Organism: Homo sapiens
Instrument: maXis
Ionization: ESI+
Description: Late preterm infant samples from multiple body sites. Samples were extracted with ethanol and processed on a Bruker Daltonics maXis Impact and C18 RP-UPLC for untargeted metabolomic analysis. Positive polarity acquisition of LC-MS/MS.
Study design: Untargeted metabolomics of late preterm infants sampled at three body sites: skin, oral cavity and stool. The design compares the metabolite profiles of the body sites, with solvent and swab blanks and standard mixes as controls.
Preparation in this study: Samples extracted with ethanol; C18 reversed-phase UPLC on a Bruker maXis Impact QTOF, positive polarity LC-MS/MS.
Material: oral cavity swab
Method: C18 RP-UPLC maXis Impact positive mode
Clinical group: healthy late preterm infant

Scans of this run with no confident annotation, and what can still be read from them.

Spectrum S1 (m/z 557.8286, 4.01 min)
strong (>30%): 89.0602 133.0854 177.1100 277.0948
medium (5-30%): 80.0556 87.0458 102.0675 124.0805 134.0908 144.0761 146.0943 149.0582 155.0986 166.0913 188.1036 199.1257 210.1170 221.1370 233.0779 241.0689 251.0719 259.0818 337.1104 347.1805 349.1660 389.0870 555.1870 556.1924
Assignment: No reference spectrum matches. Formula: undetermined. Low-mass fragments fit 144.0761 C5H10N3O2+, 89.0602 C4H9O2+. Often a marker: 89.0602 (polyethylene glycol unit); isomers are possible.

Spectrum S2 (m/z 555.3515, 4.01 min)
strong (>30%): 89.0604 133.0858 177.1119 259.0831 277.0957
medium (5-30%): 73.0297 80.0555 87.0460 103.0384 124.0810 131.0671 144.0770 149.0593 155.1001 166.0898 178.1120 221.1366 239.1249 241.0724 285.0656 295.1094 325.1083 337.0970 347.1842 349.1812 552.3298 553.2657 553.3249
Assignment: Ion formula probably C26H47N6O7+. The call may need more than this one scan.
Fragment ions: 347.1842 C20H27O5+; 259.0831 C12H11N4O3+; 241.0724 C12H9N4O2+; 149.0593 C9H9O2+; 144.0770 C5H10N3O2+; 103.0384 C4H7O3+

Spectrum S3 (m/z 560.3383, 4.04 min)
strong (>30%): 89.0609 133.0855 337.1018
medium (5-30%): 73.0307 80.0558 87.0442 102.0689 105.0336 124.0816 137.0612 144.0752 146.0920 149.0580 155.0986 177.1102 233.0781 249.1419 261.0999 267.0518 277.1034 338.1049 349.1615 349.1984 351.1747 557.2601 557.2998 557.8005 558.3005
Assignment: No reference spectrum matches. Formula: undetermined. Low-mass fragments fit 146.0920 C5H12N3O2+, 87.0442 C4H7O2+.

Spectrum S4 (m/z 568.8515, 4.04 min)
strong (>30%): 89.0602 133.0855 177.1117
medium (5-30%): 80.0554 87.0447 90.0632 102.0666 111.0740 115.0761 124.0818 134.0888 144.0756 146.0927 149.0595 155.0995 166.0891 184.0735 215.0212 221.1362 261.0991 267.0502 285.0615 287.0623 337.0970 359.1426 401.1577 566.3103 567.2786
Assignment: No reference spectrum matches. Formula: undetermined. Low-mass fragments fit 115.0761 C6H11O2+, 89.0602 C4H9O2+, 87.0447 C4H7O2+. Often a marker: 89.0602 (polyethylene glycol unit); isomers are possible.

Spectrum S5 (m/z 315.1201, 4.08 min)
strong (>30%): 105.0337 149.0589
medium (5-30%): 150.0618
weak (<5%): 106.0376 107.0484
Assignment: [M+H]+ of C18H18O5; best candidate, uncertain: Diethylene glycol dibenzoate, O=C(OCCOCCOC(=O)c1ccccc1)c1ccccc1.
Fragment ions: 149.0589 C9H9O2+; 105.0337 C7H5O+
Candidates for C18H18O5 [M+H]+, with the chance of each: Diethylene glycol dibenzoate, O=C(OCCOCCOC(=O)c1ccccc1)c1ccccc1: 56%; something else: 44%

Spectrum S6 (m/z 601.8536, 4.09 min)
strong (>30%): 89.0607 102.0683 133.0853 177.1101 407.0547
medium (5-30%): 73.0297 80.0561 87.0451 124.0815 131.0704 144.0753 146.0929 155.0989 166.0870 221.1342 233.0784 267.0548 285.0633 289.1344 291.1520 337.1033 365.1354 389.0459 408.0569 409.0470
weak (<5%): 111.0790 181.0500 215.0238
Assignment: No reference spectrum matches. Formula: undetermined. Low-mass fragments fit 166.0870 C9H12NO2+, 131.0704 C6H11O3+.

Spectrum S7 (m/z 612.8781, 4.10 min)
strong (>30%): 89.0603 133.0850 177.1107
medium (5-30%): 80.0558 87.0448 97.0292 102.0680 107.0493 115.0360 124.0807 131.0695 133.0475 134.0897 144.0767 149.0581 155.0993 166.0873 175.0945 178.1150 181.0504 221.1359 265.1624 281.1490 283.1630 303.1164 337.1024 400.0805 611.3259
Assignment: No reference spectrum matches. Formula: undetermined. Low-mass fragments fit 144.0767 C5H10N3O2+, 107.0493 C7H7O+, 97.0292 C5H5O2+, 89.0603 C4H9O2+, 87.0448 C4H7O2+. Often a marker: 89.0603 (polyethylene glycol unit); isomers are possible.

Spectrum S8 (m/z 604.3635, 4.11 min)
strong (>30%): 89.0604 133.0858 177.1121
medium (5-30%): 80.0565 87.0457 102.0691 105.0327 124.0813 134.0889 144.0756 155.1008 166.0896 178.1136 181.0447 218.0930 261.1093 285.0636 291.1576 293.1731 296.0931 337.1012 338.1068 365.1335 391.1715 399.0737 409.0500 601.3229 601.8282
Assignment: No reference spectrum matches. Formula: undetermined. Low-mass fragments fit 89.0604 C4H9O2+. Often a marker: 89.0604 (polyethylene glycol unit); isomers are possible.

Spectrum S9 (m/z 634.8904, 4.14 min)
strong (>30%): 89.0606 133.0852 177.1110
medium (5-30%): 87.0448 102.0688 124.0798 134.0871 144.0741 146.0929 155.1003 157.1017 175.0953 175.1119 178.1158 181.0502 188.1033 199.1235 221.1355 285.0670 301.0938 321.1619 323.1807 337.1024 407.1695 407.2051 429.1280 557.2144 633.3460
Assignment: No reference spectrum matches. Formula: undetermined. Low-mass fragments fit 157.1017 C12H13+, 87.0448 C4H7O2+.

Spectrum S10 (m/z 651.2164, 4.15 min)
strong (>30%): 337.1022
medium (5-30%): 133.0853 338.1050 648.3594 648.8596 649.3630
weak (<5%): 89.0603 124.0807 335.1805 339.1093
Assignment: Ion formula probably C36H36NaO10+.

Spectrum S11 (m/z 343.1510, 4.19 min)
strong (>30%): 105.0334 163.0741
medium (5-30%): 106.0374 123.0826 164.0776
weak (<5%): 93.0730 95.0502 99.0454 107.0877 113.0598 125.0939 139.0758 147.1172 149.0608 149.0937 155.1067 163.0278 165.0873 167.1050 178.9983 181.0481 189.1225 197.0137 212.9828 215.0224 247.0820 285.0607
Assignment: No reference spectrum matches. Formula: undetermined.

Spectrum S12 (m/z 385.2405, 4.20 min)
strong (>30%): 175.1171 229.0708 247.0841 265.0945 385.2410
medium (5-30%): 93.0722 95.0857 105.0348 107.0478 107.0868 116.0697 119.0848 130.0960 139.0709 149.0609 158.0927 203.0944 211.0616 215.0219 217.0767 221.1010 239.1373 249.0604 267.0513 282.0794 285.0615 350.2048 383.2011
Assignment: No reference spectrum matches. Formula: undetermined. Mass differences fit H2O + NH3 to 350.2048. Low-mass fragments fit 119.0848 C9H11+, 116.0697 C5H10NO2+, 95.0857 C7H11+.

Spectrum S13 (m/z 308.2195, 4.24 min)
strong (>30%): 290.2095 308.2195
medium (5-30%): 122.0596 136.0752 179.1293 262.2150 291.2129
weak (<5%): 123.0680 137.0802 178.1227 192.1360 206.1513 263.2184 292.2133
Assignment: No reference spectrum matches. Candidate ion formulas, none certain: C16H31NNaO3+ (score 0.20, explains 70%). Mass differences fit H2O to 290.2095, CH2O2 to 262.2150.

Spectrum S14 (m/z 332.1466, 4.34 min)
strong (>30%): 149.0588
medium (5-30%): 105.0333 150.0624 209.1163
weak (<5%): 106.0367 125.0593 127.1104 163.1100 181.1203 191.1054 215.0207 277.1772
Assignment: [M+NH4]+ of C18H18O5; a weak lead is Diethylene glycol dibenzoate, O=C(OCCOCCOC(=O)c1ccccc1)c1ccccc1 or something close to it.
Fragment ions: 209.1163 C12H17O3+; 149.0588 C9H9O2+; 125.0593 C7H9O2+; 105.0333 C7H5O+
Candidates for C18H18O5 [M+NH4]+, with the chance of each: Diethylene glycol dibenzoate, O=C(OCCOCCOC(=O)c1ccccc1)c1ccccc1: 27%; something else: 73%

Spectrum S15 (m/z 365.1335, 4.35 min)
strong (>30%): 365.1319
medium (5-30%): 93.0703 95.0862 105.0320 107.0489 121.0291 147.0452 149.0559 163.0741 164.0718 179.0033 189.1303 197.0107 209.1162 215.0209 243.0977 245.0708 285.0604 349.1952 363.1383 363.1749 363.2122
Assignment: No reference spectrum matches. Formula: undetermined. Low-mass fragments fit 95.0862 C7H11+, 93.0703 C7H9+.

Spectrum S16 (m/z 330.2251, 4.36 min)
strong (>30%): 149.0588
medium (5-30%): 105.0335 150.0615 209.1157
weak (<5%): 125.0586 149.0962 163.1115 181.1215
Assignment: Ion C17H32NO5+, likely [M+NH4]+ of C17H28O5; structure open. This scan alone may not settle the call.
Fragment ions: 149.0588 C9H9O2+; 105.0335 C7H5O+

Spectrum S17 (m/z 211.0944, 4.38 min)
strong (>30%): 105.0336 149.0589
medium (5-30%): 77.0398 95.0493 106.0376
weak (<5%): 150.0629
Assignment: Ion formula probably C9H16NaO4+. The call may need more than this one scan.
Fragment ions: 105.0336 C7H5O+; 95.0493 C6H7O+

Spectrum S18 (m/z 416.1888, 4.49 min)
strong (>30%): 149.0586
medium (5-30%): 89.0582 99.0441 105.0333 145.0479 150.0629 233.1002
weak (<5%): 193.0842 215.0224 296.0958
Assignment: Ion formula probably C19H30NO9+. This scan alone may not settle the call.

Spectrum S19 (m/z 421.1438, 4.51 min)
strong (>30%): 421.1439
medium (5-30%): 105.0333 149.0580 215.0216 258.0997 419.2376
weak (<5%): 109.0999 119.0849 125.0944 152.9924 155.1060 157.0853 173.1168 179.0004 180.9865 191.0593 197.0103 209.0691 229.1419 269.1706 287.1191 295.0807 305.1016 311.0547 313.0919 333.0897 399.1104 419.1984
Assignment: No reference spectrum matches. Formula: undetermined. Low-mass fragments fit 119.0849 C9H11+.
